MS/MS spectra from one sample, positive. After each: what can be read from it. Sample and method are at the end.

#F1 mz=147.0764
56.0515 (9), 84.0454 (60, C4H6NO+ (loss of CH5NO2)), 104.9921 (15), 105.9970 (17), 130.0486 (100, C5H8NO3+ (loss of NH3)), 130.0847 (5), 147.0737 (30)
-> Likely Glutamine, NC(=O)CCC(N)C(=O)O (C5H10N2O3, [M+H]+). RT = 0.4 min.
Possible structures for C5H10N2O3 [M+H]+ (probability): Glutamine, NC(=O)CCC(N)C(=O)O: 0.86; [(1R)-1,4-diamino-4-oxobutyl] formate, NC(=O)CCC(N)OC=O: 0.03; none of these: 0.11

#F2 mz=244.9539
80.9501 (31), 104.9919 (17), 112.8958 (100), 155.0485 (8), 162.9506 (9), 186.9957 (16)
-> Reads as inorganic or metal-containing ion. RT = 0.4 min

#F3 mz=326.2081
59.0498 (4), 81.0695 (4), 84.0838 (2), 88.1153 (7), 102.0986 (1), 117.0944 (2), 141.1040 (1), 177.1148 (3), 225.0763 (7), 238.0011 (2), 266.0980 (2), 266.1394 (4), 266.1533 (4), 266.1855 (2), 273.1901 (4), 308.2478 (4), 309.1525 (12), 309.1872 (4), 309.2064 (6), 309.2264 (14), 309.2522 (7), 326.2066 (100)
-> Precursor loses C2H4O2 to 266.1855. Small ions: 81.0695 C6H9+, 59.0498 C3H7O+. RT = 0.5 min

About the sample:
Species named by the depositors: Homo sapiens
Project: Metabolomics Workbench ST000708 - GNPS - Metabolic effects of weight reduction of very low energy diet vs dietary counseling
